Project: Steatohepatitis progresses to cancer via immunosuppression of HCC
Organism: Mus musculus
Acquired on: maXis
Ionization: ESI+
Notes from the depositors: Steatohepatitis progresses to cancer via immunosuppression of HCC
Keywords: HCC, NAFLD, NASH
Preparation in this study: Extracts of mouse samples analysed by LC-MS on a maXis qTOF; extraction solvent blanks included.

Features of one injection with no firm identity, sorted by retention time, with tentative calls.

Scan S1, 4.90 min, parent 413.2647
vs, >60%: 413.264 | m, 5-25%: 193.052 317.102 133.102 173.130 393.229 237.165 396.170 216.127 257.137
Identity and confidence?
Tentative composition C24H38NaO4+. A better scan would help confirm this.

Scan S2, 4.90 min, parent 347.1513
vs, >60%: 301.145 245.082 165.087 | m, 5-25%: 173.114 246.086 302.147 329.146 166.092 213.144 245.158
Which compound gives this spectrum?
Tentative composition C16H27O6S+. A better scan would help confirm this.

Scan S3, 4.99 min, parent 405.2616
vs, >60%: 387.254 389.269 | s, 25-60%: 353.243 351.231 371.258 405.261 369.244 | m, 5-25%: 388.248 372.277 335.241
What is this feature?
Ion C24H37O5+, likely [M+H]+ of C24H36O5; structure open.

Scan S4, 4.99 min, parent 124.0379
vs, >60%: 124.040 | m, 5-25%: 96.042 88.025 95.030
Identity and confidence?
Ion formula C6H6NO2+; adduct and structure open. A better scan would help confirm this.

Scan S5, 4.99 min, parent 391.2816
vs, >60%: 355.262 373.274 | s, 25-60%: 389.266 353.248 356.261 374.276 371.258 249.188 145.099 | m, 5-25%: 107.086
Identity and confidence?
Ion formula C24H39O4+; adduct and structure open.

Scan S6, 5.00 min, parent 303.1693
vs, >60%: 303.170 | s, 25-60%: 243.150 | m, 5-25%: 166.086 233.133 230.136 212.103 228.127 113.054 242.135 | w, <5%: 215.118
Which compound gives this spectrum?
Tentative composition C17H23N2O3+.

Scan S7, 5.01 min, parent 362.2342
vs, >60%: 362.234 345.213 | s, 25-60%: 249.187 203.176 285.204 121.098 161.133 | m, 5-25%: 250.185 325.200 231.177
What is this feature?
Tentative composition C21H32NO4+. Possibly formed in the source.

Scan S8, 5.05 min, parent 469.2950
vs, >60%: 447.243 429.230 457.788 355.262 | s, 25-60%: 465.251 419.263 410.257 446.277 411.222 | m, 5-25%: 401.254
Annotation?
No formula scored well. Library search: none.

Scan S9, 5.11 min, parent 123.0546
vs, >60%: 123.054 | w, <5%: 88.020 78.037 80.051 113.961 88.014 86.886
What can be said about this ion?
Tentative composition C6H7N2O+.

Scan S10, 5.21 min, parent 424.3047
vs, >60%: 353.245 [C24H33O2+ loss of H9NO3] 407.279 [C24H39O5+ loss of NH3] 389.267 [C24H37O4+ loss of H2O + NH3] | s, 25-60%: 371.258 [C24H35O3+ loss of 2 H2O + NH3] 335.234 [C24H31O+ loss of H11NO4] 354.249 | m, 5-25%: 243.140 424.302 [precursor] 307.241 [C23H31+] 245.155
What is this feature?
[M+NH4]+ of C24H38O5; probably 3-alpha-7-beta-12-keto, CC(CCC(=O)O)C1CCC2C3C(O)CC4CC(O)CCC4(C)C3CC(=O)C12C or a near isomer. Confidence 0.87.
Possible structures for C24H38O5 [M+NH4]+ (probability): 3-alpha-7-beta-12-keto, CC(CCC(=O)O)C1CCC2C3C(O)CC4CC(O)CCC4(C)C3CC(=O)C12C (0.48) | 3alpha,12beta-Dihydroxy-11-oxo-5beta-cholan-24-oic Acid, CC(CCC(=O)O)C1CCC2C3CCC4CC(O)CCC4(C)C3C(=O)C(O)C12C (0.03) | something else (0.49)

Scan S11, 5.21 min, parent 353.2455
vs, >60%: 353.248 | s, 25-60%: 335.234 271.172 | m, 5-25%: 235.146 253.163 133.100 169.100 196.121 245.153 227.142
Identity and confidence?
Tentative composition C24H33O2+.

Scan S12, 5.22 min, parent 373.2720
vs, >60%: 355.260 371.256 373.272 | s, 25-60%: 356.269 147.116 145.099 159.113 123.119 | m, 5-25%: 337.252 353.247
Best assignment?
Ion formula C24H37O3+; adduct and structure open.

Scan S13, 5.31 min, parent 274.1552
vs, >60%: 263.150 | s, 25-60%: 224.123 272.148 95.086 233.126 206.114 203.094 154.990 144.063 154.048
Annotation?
Small ions: 95.086 C7H11+. No formula scored well. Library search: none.

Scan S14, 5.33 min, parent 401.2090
vs, >60%: 308.166 [C17H26NO2S+ loss of C2H7NO3] 401.209 [precursor] 383.199 [C19H31N2O4S+ loss of H2O] 222.185 [C14H24NO+] | s, 25-60%: 280.174 | m, 5-25%: 309.173 [C14H29O5S+ loss of C5H4N2] 145.059 [C5H9N2O3+] 239.142 223.172 262.182 [C13H28NO2S+]
Best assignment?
Ion C19H33N2O5S+, likely [M+H]+ of C19H32N2O5S; structure open. Confidence 0.80.

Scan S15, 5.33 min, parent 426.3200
vs, >60%: 355.261 [C24H35O2+ loss of H9NO3] | s, 25-60%: 373.271 [C24H37O3+ loss of 2 H2O + NH3] 426.317 [precursor] 356.262 | m, 5-25%: 213.163 [C16H21+] 374.276 145.101 [C11H13+] 371.251 391.290 135.114
Best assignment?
[M+NH4]+ of C24H40O5; a weak lead is cholic acid, CC(CCC(=O)O)C1CCC2C3C(O)CC4CC(O)CCC4(C)C3CC(O)C12C or something close to it. Class: Steroids and steroid derivatives. Confidence 0.56.
Possible structures for C24H40O5 [M+NH4]+ (probability): cholic acid, CC(CCC(=O)O)C1CCC2C3C(O)CC4CC(O)CCC4(C)C3CC(O)C12C (0.08) | 1,3,12-Trihydroxycholan-24-oic acid, CC(CCC(=O)O)C1CCC2C3CCC4CC(O)CC(O)C4(C)C3CC(O)C12C (0.05) | avicholic acid, CC(CCC(=O)O)C1C(O)CC2C3C(O)CC4CC(O)CCC4(C)C3CCC21C (0.04) | 1beta,3alpha,7alpha-Trihydroxy-5beta-cholan-24-oic Acid, CC(CCC(=O)O)C1CCC2C3C(O)CC4CC(O)CC(O)C4(C)C3CCC12C (0.04) | something else (0.79)

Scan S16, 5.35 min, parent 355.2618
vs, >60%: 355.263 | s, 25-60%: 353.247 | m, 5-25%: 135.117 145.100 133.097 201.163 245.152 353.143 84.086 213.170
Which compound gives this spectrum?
Tentative composition C24H35O2+.

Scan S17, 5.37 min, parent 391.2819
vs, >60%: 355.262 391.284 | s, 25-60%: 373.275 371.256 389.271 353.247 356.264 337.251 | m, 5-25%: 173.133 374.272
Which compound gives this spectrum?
Ion formula C24H39O4+; adduct and structure open.

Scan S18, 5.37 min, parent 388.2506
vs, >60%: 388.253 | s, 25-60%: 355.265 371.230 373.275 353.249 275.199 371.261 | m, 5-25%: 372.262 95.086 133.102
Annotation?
Small ions: 95.086 C7H11+. No formula scored well. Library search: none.

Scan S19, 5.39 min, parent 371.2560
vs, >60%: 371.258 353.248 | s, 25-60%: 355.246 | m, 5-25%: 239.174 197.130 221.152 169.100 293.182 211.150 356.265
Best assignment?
Ion formula C24H35O3+; adduct and structure open.

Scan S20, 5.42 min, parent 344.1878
vs, >60%: 344.189 [precursor] 239.144 [C14H23OS+] | s, 25-60%: 223.168 [C14H23O2+] | m, 5-25%: 222.183 [C14H24NO+] 326.177 [C17H28NO3S+ loss of H2O] 327.163 [C17H27O4S+ loss of NH3] 155.138 258.149 280.173 [C16H26NOS+ loss of CH2O2 + H2O] 95.085 [C7H11+]
Which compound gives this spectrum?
Ion C17H30NO4S+, likely [M+H]+ of C17H29NO4S; structure open. Confidence 0.78.

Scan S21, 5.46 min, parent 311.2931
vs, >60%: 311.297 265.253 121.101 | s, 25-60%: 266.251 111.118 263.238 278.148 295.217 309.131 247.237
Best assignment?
No formula scored well. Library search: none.

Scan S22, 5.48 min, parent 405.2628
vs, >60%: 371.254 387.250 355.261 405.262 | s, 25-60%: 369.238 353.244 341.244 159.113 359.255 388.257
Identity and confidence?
Ion formula C24H37O5+; adduct and structure open.

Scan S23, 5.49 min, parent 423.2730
vs, >60%: 423.272 [precursor] 405.262 [C24H37O5+ loss of H2O] | m, 5-25%: 341.251 406.259 369.241 [C24H33O3+ loss of 3 H2O] 371.259 193.122 [C12H17O2+] 387.244 130.065 355.262
Annotation?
Ion C24H39O6+, likely [M+H]+ of C24H38O6; structure open. Confidence 0.86.

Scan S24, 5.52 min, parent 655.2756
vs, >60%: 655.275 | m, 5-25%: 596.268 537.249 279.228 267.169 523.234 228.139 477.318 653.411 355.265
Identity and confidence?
Tentative composition C33H44NaO12+. A better scan would help confirm this.

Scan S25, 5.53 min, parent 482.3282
vs, >60%: 482.332 [precursor] 446.303 [C27H44NO2S+ loss of 2 H2O] 464.322 | s, 25-60%: 75.026 [C3H7S+] 92.053 [C3H10NS+] 335.190 465.313 353.202 434.330 429.293
What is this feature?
[M+H]+ of C27H47NO4S; a weak lead is CSCCNC(=O)CCC(C)C1CCC2C3C(O)CC4CC(O)CCC4(C)C3CC(O)C12C or something close to it. A better scan would help confirm this. Confidence 0.52.
Possible structures for C27H47NO4S [M+H]+ (probability): CSCCNC(=O)CCC(C)C1CCC2C3C(O)CC4CC(O)CCC4(C)C3CC(O)C12C (0.37) | CSCCNC(=O)CCC(C)C1CCC2C3C(O)C(O)C4CC(O)CCC4(C)C3CCC12C (0.11) | something else (0.52)

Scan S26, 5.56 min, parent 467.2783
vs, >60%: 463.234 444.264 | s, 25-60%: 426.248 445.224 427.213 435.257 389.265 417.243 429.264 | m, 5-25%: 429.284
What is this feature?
No formula scored well. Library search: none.

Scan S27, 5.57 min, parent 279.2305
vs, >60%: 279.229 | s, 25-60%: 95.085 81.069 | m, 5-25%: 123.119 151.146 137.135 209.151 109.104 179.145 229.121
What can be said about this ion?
Ion formula C18H31O2+; adduct and structure open.

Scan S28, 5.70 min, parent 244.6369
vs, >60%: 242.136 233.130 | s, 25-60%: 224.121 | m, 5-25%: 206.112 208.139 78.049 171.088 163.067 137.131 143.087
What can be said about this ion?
No formula scored well. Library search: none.

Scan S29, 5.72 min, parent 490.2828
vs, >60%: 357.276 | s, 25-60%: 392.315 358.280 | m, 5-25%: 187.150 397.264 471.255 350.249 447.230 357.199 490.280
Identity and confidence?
Ion formula C24H44NO7S+; adduct and structure open. A better scan would help confirm this.

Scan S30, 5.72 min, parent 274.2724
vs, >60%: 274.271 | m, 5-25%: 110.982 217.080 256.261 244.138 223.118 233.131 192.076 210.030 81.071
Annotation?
Ion formula C16H36NO2+; adduct and structure open. A better scan would help confirm this.

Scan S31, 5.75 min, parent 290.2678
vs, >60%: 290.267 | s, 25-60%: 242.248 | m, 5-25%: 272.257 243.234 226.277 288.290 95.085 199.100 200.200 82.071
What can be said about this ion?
Tentative composition C16H36NO3+.

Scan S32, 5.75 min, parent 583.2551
vs, >60%: 583.256 [precursor] 297.121 [C17H17N2O3+] | m, 5-25%: 298.126 299.138 [C17H19N2O3+] 240.121 269.126 [C16H17N2O2+] 581.351 563.417 330.162 [C14H24N3O6+] 580.401
Best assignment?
Ion C33H35N4O6+, likely [M+H]+ of C33H34N4O6; structure open. Confidence 0.81.

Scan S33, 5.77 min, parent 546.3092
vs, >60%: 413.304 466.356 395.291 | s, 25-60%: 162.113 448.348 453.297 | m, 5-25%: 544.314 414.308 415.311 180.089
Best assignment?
Tentative composition C27H48NO8S+. This ion alone may not settle the call.

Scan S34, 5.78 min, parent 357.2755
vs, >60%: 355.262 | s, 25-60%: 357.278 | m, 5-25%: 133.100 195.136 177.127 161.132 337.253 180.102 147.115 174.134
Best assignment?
Ion formula C24H37O2+; adduct and structure open. A better scan would help confirm this.
